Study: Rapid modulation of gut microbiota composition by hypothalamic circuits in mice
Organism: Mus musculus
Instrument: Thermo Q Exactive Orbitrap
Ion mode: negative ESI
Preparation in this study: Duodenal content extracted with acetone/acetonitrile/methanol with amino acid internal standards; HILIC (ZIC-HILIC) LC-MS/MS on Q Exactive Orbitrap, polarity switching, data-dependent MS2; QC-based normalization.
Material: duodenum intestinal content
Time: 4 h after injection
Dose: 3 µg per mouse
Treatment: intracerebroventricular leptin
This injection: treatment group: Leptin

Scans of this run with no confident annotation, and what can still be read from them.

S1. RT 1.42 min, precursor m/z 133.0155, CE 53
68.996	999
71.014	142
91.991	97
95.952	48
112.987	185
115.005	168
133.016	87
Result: Low-mass fragments fit 71.014 C3H3O2-. The spectrum may be mixed.

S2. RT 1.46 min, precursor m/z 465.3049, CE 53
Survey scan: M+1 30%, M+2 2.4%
79.958	165
96.961	999	HO4S-
465.305	152	C27H45O4S- (precursor)
Result: [M-H]- of C27H46O4S; probably cholesterol sulfate, CC(C)CCCC(C)C1CCC2C3CC=C4CC(OS(=O)(=O)O)CCC4(C)C3CCC12C or a near isomer. Class: Steroids and steroid derivatives. A better scan would help confirm this.
Possible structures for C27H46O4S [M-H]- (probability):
  42% cholesterol sulfate, CC(C)CCCC(C)C1CCC2C3CC=C4CC(OS(=O)(=O)O)CCC4(C)C3CCC12C
  58% other

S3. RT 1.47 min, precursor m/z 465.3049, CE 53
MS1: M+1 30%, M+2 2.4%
79.958	180
96.961	999	HO4S-
97.960	22
Result: [M-H]- of C27H46O4S; probably cholesterol sulfate, CC(C)CCCC(C)C1CCC2C3CC=C4CC(OS(=O)(=O)O)CCC4(C)C3CCC12C or a near isomer. A better scan would help confirm this.
Possible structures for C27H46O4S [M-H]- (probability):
  46% cholesterol sulfate, CC(C)CCCC(C)C1CCC2C3CC=C4CC(OS(=O)(=O)O)CCC4(C)C3CCC12C
  54% other

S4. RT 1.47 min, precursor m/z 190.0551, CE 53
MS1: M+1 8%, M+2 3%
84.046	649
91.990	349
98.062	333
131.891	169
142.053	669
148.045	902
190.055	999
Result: Precursor loses C2H2O to 148.045, CH4S to 142.053.

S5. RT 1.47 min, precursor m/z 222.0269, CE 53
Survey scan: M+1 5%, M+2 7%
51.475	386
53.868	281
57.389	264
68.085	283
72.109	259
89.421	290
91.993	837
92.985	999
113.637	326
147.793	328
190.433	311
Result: Ion formula C7H12NO3S2-; adduct and structure open. A better scan would help confirm this. Some main peaks are unassigned, so the spectrum may be mixed.

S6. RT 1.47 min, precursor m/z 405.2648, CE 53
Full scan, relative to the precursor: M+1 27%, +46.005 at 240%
57.035	29	C3H5O-
67.019	64	C4H3O-
69.035	43	C4H5O-
79.958	32
91.990	55
96.961	29
107.052	32
121.067	36
123.083	94
147.083	39	C10H11O-
161.943	25
217.161	45	C15H21O-
219.139	41	C14H19O2-
231.176	47	C16H23O-
235.171	32	C15H23O2-
251.203	26
287.202	28	C19H27O2-
289.217	130	C19H29O2-
341.251	38
343.265	93	C23H35O2-
361.274	64	C23H37O3-
405.265	999	C24H37O5- (precursor)
Result: Likely formula C24H38O5 ([M-H]-, ion C24H37O5-).
Possible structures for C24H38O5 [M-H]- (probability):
  30% 7-Ketodeoxycholic acid, CC(CCC(=O)O)C1CCC2C3C(=O)CC4CC(O)CCC4(C)C3CC(O)C12C
  4% 6beta,12alpha-Dihydroxy-3-oxo-5beta-cholan-24-oic Acid, CC(CCC(=O)O)C1CCC2C3CC(O)C4CC(=O)CCC4(C)C3CC(O)C12C
  4% CC(CCC(=O)O)C1CCC2C3C(=O)CC4CC(O)CCC4(C)C3C(O)CC12C
  62% other

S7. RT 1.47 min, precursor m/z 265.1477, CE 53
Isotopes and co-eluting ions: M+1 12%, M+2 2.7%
79.958	262
80.966	27
91.990	63
95.953	55
96.961	999	HO4S-
265.147	106	C12H25O4S- (precursor)
Result: [M-H]- of C12H26O4S; probably Dodecyl sulfate, CCCCCCCCCCCCOS(=O)(=O)O or a near isomer.
Possible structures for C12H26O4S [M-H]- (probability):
  46% Dodecyl sulfate, CCCCCCCCCCCCOS(=O)(=O)O
  54% other

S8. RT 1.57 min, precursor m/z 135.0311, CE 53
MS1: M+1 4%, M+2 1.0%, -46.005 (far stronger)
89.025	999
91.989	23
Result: Best ion formula, uncertain: C5H3N4O-. The call may need more than this one scan.

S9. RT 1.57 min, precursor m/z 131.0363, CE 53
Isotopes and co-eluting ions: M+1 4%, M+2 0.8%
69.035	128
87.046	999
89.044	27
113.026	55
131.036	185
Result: Best ion formula, uncertain: C6H3N4-. The call may need more than this one scan.

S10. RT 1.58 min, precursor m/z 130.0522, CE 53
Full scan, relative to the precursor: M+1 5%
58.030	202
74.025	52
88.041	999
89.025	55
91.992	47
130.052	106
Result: Precursor loses C2H2O to 88.041. Low-mass fragments fit 74.025 C2H4NO2-, 58.030 C2H4NO-.

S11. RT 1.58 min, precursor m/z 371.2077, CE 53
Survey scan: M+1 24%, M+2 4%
55.019	154	C3H3O-
57.035	95	C3H5O-
58.930	30
59.014	145	C2H3O2-
65.957	32
68.999	84	C3HO2-
71.014	193	C3H3O2-
72.993	174	C2HO3-
75.009	719	C2H3O3-
85.030	287	C4H5O2-
87.009	40	C3H3O3-
91.993	42
113.026	74
282.232	35
371.209	999	C19H31O7- (precursor)
Result: Best ion formula, uncertain: C19H31O7-.

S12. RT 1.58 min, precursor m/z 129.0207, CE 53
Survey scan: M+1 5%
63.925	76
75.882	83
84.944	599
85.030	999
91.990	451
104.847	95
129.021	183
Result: Precursor loses CO2 to 85.030. Low-mass fragments fit 85.030 C4H5O2-.

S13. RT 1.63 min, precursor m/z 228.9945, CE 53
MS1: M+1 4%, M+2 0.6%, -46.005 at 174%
68.996	999	CF3-
112.987	316
182.989	93	C3HF6O2-
Result: Ion formula C4H3F6O4-; adduct and structure open. Class: Organooxygen compounds.

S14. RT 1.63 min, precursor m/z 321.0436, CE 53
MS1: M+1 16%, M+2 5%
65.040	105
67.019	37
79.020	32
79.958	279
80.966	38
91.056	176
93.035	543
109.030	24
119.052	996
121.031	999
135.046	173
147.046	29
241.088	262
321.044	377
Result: Ion formula C15H13O6S-; adduct and structure open.

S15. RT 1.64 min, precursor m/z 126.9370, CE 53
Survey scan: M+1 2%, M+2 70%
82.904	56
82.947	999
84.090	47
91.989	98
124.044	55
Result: Reads as inorganic or metal-containing ion.

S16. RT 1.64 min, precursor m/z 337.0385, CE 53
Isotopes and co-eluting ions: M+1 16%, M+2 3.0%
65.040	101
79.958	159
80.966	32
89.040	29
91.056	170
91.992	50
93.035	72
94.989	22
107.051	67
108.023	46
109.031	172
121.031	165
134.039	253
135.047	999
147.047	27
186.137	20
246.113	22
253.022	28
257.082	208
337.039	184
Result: Likely formula C15H14O7S ([M-H]-, ion C15H13O7S-).

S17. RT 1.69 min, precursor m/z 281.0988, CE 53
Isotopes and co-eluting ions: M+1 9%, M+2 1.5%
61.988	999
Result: Ion formula C9H17N2O8-; adduct and structure open. A better scan would help confirm this.

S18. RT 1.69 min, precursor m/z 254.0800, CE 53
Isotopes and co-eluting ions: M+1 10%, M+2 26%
71.014	172	C3H3O2-
71.050	906	C4H7O- (piece *C(C)(C)CO)
72.009	52	C2H2NO2-
78.008	43
88.041	999	C3H6NO2-
99.047	191
146.084	605
218.104	731	C9H16NO5-
Result: Likely pantothenic acid, CC(C)(CO)C(O)C(=O)NCCC(=O)O (C9H17NO5, [M+Cl]-).
Possible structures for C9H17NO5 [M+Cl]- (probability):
  86% pantothenic acid, CC(C)(CO)C(O)C(=O)NCCC(=O)O
  14% other

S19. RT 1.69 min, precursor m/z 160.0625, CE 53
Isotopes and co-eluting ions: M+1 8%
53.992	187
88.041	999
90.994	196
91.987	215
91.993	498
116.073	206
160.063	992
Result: Precursor loses CO2 to 116.073. Low-mass fragments fit 88.041 C3H6NO2-.

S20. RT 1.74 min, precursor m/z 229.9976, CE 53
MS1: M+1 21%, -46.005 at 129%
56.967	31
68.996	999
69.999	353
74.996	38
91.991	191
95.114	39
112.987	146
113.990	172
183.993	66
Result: Best ion formula, uncertain: C4H3F6O4-. The selected precursor is its M+1 isotope peak.

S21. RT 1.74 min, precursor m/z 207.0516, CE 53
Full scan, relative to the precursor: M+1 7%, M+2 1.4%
79.958	59
89.025	999	C3H5O3-
91.989	203
198.220	58
Result: Likely formula C7H12O7 ([M-H]-, ion C7H11O7-). A better scan would help confirm this.
Possible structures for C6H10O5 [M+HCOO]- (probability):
  10% Diethyl pyrocarbonate, CCOC(=O)OC(=O)OCC
  90% other

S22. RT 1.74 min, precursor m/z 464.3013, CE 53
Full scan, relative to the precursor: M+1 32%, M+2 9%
74.025	999	C2H4NO2-
91.992	23
464.303	427	C26H42NO6- (precursor)
Result: Tentatively glycocholic acid, CC(CCC(=O)NCC(=O)O)C1CCC2C3C(O)CC4CC(O)CCC4(C)C3CC(O)C12C or a related isomer (C26H43NO6, [M-H]-).
Possible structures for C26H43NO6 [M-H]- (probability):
  24% CC(CCC(=O)NCC(=O)O)C1CCC2C3CC(O)C4CC(O)CCC4(C)C3CC(O)C12C
  11% glycohyocholic acid, CC(CCC(=O)NCC(=O)O)C1CCC2C3C(O)C(O)C4CC(O)CCC4(C)C3CCC12C
  6% CC(CCC(=O)NCC(=O)O)C1CCC2C3(O)CCC4CC(O)CCC4(C)C3CC(O)C12C
  5% CC(CCC(=O)O)C1CCC2C3C(O)CC4CC(OC(=O)CN)CCC4(C)C3CC(O)C12C
  5% glycocholic acid, CC(CCC(=O)NCC(=O)O)C1CCC2C3C(O)CC4CC(O)CCC4(C)C3CC(O)C12C
  49% other
